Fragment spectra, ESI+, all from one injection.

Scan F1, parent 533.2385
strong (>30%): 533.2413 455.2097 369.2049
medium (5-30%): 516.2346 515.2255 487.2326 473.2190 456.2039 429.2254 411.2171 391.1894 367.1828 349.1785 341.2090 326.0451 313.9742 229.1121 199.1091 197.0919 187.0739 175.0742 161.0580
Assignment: Mass differences fit H2O to 515.2255, CH2O2 to 487.2326. Retention time: 215 s.

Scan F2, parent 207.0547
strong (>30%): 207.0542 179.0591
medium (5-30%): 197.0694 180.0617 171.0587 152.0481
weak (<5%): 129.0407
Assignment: Ion formula C13H7N2O+; adduct and structure open. This scan alone may not settle the call. Estimated probability 0.98. Retention time: 215 s.
Peak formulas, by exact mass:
152.0481: C11H6N+ loss of C2HNO
179.0591: C12H7N2+ loss of CO
207.0542: precursor

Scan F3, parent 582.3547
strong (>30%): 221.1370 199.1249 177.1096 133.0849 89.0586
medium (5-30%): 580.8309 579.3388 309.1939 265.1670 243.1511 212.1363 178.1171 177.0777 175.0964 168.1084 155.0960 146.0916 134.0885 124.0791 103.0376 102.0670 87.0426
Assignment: Low-mass fragments fit 103.0376 C4H7O3+, 89.0586 C4H9O2+. Retention time: 215 s.

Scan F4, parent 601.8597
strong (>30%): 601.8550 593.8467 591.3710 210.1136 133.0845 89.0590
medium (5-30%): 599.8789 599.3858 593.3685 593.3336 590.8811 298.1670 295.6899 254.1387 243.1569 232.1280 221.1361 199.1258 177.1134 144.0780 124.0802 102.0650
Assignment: Low-mass fragments fit 102.0650 C3H8N3O+, 89.0590 C4H9O2+. Retention time: 216 s.

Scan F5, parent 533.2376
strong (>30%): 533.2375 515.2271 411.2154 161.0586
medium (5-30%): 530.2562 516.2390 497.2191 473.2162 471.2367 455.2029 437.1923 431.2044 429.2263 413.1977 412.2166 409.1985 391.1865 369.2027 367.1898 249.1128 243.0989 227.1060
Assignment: Ion formula probably C28H37O10+. Estimated probability 0.56. Retention time: 216 s.
Peak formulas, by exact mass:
161.0586: C10H9O2+
227.1060: C15H15O2+
243.0989: C15H15O3+
367.1898: C23H27O4+ loss of C5H10O6
369.2027: C23H29O4+ loss of C5H8O6
391.1865: C25H27O4+ loss of C3H10O6
409.1985: C25H29O5+ loss of C3H8O5
411.2154: C25H31O5+ loss of C3H6O5
429.2263: C25H33O6+ loss of C3H4O4
431.2044: C24H31O7+ loss of C4H6O3
437.1923: C26H29O6+ loss of C2H8O4
455.2029: C26H31O7+ loss of C2H6O3
471.2367: C27H35O7+ loss of CH2O3
473.2162: C26H33O8+ loss of C2H4O2
533.2375: precursor

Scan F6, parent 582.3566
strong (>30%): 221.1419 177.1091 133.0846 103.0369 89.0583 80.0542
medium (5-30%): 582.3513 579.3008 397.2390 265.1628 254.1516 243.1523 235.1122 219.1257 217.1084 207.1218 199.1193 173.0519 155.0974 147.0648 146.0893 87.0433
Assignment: Low-mass fragments fit 89.0583 C4H9O2+, 87.0433 C4H7O2+. Retention time: 216 s.

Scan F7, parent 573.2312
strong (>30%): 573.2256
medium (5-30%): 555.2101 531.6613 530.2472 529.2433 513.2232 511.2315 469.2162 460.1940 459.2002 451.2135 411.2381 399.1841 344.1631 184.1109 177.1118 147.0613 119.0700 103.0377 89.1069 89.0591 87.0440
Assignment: Low-mass fragments fit 119.0700 C5H11O3+, 103.0377 C4H7O3+, 89.1069 C4H13N2+, 89.0591 C4H9O2+, 87.0440 C4H7O2+. Retention time: 217 s.

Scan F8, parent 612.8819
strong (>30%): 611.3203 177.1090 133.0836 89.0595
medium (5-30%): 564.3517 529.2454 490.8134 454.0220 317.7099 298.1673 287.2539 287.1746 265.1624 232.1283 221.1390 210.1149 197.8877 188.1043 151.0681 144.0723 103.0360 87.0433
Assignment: Low-mass fragments fit 89.0595 C4H9O2+, 87.0433 C4H7O2+. Retention time: 217 s.

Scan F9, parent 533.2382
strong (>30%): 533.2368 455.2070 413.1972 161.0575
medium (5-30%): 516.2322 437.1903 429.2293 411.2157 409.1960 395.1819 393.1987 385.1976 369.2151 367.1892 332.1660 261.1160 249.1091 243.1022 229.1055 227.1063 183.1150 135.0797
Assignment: Ion formula probably C28H37O10+. This scan alone may not settle the call. Retention time: 218 s.

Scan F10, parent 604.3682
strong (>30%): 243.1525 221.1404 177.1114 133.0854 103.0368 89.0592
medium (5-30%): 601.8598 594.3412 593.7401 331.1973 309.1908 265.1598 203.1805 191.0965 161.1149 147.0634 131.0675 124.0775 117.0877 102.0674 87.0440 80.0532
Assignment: Ion formula probably C30H54NO11+. This scan alone may not settle the call. Estimated probability 0.89. Retention time: 218 s.
Peak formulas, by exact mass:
87.0440: C4H7O2+
89.0592: C4H9O2+
133.0854: C6H13O3+
147.0634: C6H11O4+
177.1114: C8H17O4+
221.1404: C13H19NO2+•
309.1908: C17H27NO4+•

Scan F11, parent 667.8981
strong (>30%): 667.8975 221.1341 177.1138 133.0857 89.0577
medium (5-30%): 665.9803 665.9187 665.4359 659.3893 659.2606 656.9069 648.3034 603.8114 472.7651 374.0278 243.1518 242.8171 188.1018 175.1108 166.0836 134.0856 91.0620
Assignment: Low-mass fragments fit 133.0857 C6H13O3+. Retention time: 221 s.

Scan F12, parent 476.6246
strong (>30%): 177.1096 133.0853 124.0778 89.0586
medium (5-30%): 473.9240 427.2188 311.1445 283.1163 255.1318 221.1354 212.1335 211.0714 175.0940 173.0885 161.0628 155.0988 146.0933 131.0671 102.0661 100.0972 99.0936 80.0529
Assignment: Low-mass fragments fit 133.0853 C6H13O3+, 89.0586 C4H9O2+. Retention time: 226 s.

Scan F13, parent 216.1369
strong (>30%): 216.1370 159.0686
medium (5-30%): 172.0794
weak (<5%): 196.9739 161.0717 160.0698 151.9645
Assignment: Ion formula C14H18NO+; adduct and structure open. This scan alone may not settle the call. Retention time: 226 s.

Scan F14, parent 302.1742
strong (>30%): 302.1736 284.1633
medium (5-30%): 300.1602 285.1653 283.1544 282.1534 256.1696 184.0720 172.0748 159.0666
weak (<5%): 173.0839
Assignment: Mass differences fit H2O to 284.1633, CH2O2 to 256.1696. Tentative formulas, best first: C18H24NO3+ 0.96. The first would be C18H23NO3 as [M+H]+. Under C18H24NO3+: peaks explained: 284.1633 C18H22NO2+, 172.0748 C11H10NO+. Retention time: 228 s.

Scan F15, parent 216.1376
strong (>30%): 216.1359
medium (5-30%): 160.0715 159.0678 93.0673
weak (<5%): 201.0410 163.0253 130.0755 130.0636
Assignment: [M+H]+ of C14H17NO; best candidate, uncertain: Pseudane V, CCCCCc1cc(=O)c2ccccc2[nH]1. Estimated probability 0.51. Retention time: 228 s.
Peak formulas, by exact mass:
130.0636: C9H8N+ loss of C5H10O
159.0678: C10H9NO+•
216.1359: precursor
Structure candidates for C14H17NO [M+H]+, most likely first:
Pseudane V, CCCCCc1cc(=O)c2ccccc2[nH]1 0.51
2-isopentylquinoline-4-one, CC(C)CCc1cc(=O)c2ccccc2[nH]1 0.08
something else 0.41

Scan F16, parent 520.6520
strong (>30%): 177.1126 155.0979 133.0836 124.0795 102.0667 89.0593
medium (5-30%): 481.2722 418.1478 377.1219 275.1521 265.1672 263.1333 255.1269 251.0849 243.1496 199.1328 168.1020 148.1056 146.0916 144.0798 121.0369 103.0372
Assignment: Low-mass fragments fit 144.0798 C10H10N+, 89.0593 C4H9O2+. Retention time: 230 s.

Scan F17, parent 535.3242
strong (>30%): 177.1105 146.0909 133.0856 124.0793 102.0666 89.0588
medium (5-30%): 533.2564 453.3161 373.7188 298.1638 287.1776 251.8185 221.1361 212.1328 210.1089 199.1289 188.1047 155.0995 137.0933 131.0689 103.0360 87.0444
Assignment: Ion formula probably C30H47O8+. This scan alone may not settle the call. Estimated probability 0.79. Retention time: 231 s.
Peak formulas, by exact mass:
87.0444: C4H7O2+
131.0689: C6H11O3+
287.1776: C22H23+
453.3161: C26H45O6+ loss of C4H2O2

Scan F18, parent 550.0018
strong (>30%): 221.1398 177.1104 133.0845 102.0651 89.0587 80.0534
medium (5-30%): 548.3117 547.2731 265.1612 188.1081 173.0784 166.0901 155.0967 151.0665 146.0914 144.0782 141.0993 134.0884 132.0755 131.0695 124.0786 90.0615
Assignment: Low-mass fragments fit 146.0914 C5H12N3O2+, 131.0695 C6H11O3+, 102.0651 C3H8N3O+, 89.0587 C4H9O2+. Retention time: 232 s.

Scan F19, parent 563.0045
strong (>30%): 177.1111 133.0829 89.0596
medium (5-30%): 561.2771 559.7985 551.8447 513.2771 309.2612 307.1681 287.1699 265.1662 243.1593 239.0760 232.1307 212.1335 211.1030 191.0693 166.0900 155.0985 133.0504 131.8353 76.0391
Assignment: Low-mass fragments fit 89.0596 C4H9O2+, 76.0391 C2H6NO2+. Retention time: 233 s.

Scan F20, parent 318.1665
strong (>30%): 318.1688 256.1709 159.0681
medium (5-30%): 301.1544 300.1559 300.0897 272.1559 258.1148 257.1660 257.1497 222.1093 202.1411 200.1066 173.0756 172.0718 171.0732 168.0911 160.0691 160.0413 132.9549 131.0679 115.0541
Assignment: Ion formula C18H24NO4+; adduct and structure open. This scan alone may not settle the call. Retention time: 234 s.

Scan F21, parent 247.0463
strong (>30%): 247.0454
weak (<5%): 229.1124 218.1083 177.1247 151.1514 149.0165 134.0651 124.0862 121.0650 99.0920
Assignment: Ion formula C13H8N2NaO2+; adduct and structure open. Another ion of the same compound would help confirm this. Retention time: 235 s.

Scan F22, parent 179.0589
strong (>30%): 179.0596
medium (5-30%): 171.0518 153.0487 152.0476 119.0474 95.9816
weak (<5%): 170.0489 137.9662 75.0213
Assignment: Ion formula C12H7N2+; adduct and structure open. May be an in-source fragment. Retention time: 236 s.

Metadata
Source: Homo sapiens
Mass spectrometer: maXis
Preparation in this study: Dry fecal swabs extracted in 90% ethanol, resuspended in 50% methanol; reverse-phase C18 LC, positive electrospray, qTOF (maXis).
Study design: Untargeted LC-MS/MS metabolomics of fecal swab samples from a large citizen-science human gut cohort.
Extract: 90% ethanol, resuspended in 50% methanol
Material: feces
Clinical group: healthy
Project: AmericanGut3K dataset
Accession: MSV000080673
